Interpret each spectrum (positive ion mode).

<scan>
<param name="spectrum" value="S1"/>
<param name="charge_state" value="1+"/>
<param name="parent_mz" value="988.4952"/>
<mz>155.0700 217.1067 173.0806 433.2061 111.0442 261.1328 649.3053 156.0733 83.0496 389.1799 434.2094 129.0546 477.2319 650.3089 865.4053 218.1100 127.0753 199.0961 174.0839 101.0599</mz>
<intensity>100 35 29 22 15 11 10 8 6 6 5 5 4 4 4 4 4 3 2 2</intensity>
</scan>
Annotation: Fragment formulas: 433.2061 C20H33O10+, 217.1067 C10H17O5+. C44H78NO23+; most likely C44H74O23 as [M+NH4]+. No structure assigned. Confidence 0.78. RT = 4.7 min

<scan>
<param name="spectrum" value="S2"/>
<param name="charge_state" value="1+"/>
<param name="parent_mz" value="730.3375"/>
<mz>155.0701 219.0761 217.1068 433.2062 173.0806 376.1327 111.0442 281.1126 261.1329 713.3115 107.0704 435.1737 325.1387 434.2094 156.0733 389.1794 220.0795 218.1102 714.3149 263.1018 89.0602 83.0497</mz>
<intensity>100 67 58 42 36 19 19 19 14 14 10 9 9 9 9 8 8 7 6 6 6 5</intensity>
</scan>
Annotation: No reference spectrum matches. No formula scored well. Neutral losses: NH3 to 713.3115. By mass alone: 111.0442 C6H7O2+, 107.0704 C4H11O3+, 89.0602 C4H9O2+, 83.0497 C5H7O+. RT = 4.9 min

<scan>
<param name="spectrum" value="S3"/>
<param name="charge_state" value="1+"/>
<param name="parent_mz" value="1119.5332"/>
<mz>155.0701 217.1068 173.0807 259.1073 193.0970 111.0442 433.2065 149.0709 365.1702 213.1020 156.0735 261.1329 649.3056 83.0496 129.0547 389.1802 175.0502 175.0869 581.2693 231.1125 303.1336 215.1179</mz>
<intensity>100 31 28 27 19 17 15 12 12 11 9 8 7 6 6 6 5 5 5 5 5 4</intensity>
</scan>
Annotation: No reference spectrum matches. No formula scored well. By mass alone: 129.0547 C6H9O3+, 111.0442 C6H7O2+, 83.0496 C5H7O+. RT = 4.9 min

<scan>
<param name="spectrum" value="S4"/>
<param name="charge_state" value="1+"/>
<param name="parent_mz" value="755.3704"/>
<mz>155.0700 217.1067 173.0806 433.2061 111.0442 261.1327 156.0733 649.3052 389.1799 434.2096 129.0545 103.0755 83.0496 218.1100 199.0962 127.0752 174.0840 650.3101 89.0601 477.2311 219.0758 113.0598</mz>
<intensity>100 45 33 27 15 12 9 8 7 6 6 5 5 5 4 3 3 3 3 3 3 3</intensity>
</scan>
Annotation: Main product ions: 433.2061 C20H33O10+, 217.1067 C10H17O5+. C34H59O18+; most likely C34H58O18 as [M+H]+. No structure assigned. Confidence 0.72. RT = 4.8 min

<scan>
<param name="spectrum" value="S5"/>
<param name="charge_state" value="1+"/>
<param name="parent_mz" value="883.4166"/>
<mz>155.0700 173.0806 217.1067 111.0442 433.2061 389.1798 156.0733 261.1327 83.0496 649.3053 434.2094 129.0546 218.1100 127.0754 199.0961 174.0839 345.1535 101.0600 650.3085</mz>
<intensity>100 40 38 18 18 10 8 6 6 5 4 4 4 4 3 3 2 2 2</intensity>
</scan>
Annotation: Fragment formulas: 217.1067 C10H17O5+, 111.0442 C6H7O2+. Tentative composition C40H67O21+. Confidence 0.54. RT = 4.7 min

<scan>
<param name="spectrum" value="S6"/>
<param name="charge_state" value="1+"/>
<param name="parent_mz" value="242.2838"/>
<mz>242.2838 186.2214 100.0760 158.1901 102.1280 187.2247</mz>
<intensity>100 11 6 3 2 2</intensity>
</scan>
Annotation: Assigned ions: 186.2214 C12H28N+, 158.1901 C10H24N+, 102.1280 C6H16N+. Tentative composition C16H36N+. Confidence 0.85. RT = 4.8 min

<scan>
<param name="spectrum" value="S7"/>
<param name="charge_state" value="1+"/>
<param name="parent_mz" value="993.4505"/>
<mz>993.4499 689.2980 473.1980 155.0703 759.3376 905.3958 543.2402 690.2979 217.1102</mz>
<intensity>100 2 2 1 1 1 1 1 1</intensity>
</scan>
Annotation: C44H74NaO23+; most likely C44H74O23 as [M+Na]+. No structure assigned. This ion alone may not settle the call. Confidence 0.73. RT = 4.8 min

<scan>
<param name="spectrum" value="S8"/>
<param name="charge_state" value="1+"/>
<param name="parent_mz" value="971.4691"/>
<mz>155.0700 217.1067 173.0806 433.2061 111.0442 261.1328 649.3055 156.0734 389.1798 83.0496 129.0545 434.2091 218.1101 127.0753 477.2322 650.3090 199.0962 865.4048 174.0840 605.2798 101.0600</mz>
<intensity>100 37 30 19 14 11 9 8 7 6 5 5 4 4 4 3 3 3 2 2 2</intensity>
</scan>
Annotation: Tentative composition C44H75O23+. This ion alone may not settle the call. Confidence 0.85. RT = 4.8 min

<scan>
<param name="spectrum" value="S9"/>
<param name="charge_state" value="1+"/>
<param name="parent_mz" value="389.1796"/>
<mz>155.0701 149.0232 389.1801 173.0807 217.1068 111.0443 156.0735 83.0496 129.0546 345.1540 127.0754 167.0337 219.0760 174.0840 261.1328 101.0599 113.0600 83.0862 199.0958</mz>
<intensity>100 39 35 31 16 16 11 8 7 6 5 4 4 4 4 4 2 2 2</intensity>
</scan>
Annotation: Main product ions: 217.1068 C10H17O5+, 149.0232 C8H5O3+. [M+H]+ of C18H28O9; best candidate, uncertain: 1,4,7,14,17-pentaoxacyclotricosane-8,13,18,23-tetrone, O=C1CCCCC(=O)OCCOC(=O)CCCCC(=O)OCCOCCO1. Confidence 0.65. RT = 4.8 min.
Ranked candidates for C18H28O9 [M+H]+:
1,4,7,14,17-pentaoxacyclotricosane-8,13,18,23-tetrone, O=C1CCCCC(=O)OCCOC(=O)CCCCC(=O)OCCOCCO1: 65%
something else: 35%

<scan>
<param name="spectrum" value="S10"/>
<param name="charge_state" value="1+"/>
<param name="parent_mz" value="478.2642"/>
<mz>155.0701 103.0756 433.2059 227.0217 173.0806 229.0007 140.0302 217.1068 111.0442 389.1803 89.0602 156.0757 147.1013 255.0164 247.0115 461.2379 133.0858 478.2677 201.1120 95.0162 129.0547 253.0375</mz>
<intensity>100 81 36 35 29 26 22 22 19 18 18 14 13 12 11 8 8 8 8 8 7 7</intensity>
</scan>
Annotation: C22H40NO10+; most likely C22H36O10 as [M+NH4]+. No structure assigned. A better scan would help confirm this. Confidence 0.83. RT = 4.7 min

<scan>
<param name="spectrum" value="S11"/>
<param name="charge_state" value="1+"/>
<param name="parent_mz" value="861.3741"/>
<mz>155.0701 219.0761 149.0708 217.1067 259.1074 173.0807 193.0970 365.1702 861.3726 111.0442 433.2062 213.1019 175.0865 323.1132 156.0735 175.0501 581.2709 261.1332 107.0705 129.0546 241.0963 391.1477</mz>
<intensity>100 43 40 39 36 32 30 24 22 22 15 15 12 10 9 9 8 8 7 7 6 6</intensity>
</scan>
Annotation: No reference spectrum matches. No formula scored well. By mass alone: 111.0442 C6H7O2+, 107.0705 C4H11O3+. RT = 4.7 min

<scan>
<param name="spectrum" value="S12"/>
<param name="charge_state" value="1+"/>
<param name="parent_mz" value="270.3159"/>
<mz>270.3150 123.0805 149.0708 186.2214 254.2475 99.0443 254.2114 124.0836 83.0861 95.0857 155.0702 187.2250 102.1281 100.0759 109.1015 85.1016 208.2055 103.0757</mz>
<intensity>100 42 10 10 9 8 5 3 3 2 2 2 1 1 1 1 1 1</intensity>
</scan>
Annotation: Fragment formulas: 186.2214 C12H28N+, 83.0861 C6H11+. Tentative composition C18H40N+. RT = 4.8 min

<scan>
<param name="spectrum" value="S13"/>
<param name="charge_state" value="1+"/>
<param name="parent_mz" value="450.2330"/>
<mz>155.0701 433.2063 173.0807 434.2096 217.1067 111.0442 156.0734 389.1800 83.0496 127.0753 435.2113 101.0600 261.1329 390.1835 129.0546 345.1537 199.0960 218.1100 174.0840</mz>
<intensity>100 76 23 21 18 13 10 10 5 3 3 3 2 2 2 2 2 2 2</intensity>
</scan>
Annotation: Assigned ions: 433.2063 C20H33O10+, 217.1067 C10H17O5+. [M+NH4]+ of C20H32O10, probably 1,4,7,14,17,20-hexaoxacyclohexacosane-8,13,21,26-tetrone, O=C1CCCCC(=O)OCCOCCOC(=O)CCCCC(=O)OCCOCCO1. Likely class: Carboxylic acids and derivatives. Confidence 0.74. RT = 4.7 min.
Ranked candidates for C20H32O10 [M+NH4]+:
1,4,7,14,17,20-hexaoxacyclohexacosane-8,13,21,26-tetrone, O=C1CCCCC(=O)OCCOCCOC(=O)CCCCC(=O)OCCOCCO1: 74%
something else: 26%

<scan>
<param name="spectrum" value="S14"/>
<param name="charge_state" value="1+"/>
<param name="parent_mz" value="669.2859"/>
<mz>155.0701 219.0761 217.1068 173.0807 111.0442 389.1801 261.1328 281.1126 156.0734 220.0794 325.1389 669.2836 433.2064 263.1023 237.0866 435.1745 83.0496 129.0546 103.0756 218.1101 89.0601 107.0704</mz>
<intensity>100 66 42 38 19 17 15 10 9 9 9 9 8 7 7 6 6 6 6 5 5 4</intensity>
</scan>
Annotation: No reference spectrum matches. No formula scored well. By mass alone: 111.0442 C6H7O2+, 103.0756 C5H11O2+, 89.0601 C4H9O2+, 83.0496 C5H7O+. RT = 4.8 min

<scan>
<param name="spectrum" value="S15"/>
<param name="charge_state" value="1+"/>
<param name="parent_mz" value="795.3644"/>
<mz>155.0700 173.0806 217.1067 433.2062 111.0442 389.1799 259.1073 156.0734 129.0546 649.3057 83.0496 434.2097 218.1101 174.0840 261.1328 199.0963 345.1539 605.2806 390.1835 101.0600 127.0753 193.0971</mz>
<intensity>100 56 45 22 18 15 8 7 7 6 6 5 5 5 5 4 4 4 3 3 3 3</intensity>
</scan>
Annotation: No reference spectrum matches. No formula scored well. By mass alone: 111.0442 C6H7O2+, 83.0496 C5H7O+. RT = 4.7 min

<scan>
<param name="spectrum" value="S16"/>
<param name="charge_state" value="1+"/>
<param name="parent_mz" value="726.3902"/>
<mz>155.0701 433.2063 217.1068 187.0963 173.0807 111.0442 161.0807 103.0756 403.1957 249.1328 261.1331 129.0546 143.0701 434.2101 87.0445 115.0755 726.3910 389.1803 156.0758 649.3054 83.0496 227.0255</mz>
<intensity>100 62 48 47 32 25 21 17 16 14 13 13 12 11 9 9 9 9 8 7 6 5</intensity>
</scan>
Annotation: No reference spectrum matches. Formula candidates: C33H60NO16+ (score 0.83, explains 93%). Top candidate: [M+NH4]+ of C33H56O16. Under C33H60NO16+: fragment formulas: 433.2063 C20H33O10+, 217.1068 C10H17O5+, 187.0963 C9H15O4+. RT = 4.7 min

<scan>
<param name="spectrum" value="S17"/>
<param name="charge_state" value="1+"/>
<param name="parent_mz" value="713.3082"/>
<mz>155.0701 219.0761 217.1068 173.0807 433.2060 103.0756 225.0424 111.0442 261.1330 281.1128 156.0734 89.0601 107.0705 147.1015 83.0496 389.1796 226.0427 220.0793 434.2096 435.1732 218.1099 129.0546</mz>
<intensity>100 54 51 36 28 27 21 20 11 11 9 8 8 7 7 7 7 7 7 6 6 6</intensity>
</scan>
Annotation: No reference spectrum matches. No formula scored well. By mass alone: 111.0442 C6H7O2+, 107.0705 C4H11O3+, 103.0756 C5H11O2+, 89.0601 C4H9O2+, 83.0496 C5H7O+. RT = 4.7 min

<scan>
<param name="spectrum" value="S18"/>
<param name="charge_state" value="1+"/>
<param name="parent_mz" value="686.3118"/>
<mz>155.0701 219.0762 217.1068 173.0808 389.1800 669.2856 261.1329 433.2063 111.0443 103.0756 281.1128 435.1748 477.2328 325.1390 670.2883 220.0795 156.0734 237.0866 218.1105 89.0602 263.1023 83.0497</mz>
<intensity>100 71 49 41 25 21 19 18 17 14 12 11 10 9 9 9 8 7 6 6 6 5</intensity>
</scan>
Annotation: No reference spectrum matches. No formula scored well. Neutral losses: NH3 to 669.2856. By mass alone: 111.0443 C6H7O2+, 103.0756 C5H11O2+, 89.0602 C4H9O2+, 83.0497 C5H7O+. RT = 4.8 min

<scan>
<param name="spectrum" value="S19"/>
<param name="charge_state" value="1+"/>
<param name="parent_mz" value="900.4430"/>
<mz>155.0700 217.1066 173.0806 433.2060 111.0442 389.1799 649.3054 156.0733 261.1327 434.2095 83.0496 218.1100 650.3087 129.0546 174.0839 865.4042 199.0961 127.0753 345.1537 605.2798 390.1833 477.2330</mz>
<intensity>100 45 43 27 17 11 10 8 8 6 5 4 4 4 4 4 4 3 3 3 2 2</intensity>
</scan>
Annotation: Fragment formulas: 649.3054 C30H49O15+, 433.2060 C20H33O10+, 389.1799 C18H29O9+, 217.1066 C10H17O5+, 111.0442 C6H7O2+, 83.0496 C5H7O+. C40H70NO21+; most likely C40H66O21 as [M+NH4]+. No structure assigned. Confidence 0.85. RT = 4.7 min

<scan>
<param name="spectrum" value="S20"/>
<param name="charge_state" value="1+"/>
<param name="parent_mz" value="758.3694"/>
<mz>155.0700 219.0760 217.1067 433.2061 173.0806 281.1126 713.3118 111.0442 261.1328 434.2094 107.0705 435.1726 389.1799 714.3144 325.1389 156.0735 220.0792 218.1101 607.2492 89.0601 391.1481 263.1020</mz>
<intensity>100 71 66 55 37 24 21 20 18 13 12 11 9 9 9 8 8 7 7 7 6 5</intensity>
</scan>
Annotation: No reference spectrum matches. No formula scored well. Neutral losses: C2H7N to 713.3118. By mass alone: 111.0442 C6H7O2+, 107.0705 C4H11O3+, 89.0601 C4H9O2+. RT = 4.8 min

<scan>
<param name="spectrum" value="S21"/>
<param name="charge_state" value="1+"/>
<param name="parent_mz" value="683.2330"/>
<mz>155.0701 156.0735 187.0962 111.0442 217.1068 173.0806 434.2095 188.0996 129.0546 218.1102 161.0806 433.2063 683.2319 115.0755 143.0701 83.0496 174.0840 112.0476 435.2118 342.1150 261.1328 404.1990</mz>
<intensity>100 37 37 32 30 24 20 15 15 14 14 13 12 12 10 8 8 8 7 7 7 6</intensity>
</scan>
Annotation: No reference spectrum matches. No formula scored well. By mass alone: 115.0755 C6H11O2+, 111.0442 C6H7O2+, 83.0496 C5H7O+. RT = 4.7 min

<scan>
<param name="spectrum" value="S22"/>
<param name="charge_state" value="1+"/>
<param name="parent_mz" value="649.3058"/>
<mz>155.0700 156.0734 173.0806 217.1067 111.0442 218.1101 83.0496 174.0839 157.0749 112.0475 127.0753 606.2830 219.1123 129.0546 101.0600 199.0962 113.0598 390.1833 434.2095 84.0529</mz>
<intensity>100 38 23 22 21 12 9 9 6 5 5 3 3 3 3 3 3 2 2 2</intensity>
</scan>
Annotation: Peaks explained: 217.1067 C10H17O5+, 127.0753 C7H11O2+, 111.0442 C6H7O2+, 83.0496 C5H7O+. Tentative composition C30H49O15+. Confidence 0.66. RT = 4.9 min.
Ranked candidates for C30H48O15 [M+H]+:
O=C1CCCCC(=O)OCCOCCOC(=O)CCCCC(=O)OCCOCCOC(=O)CCCCC(=O)OCCOCCO1 (in silico): 22%
something else: 78%

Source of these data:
Sample origin: Homo sapiens
Mass spectrometer: Q Exactive
Study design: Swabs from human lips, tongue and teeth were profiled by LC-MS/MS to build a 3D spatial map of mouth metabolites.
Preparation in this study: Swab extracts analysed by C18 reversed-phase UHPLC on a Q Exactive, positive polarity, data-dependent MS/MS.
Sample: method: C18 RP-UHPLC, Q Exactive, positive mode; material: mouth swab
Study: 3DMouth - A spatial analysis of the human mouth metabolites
Keywords: Human, Swab, Mouth, Teeth
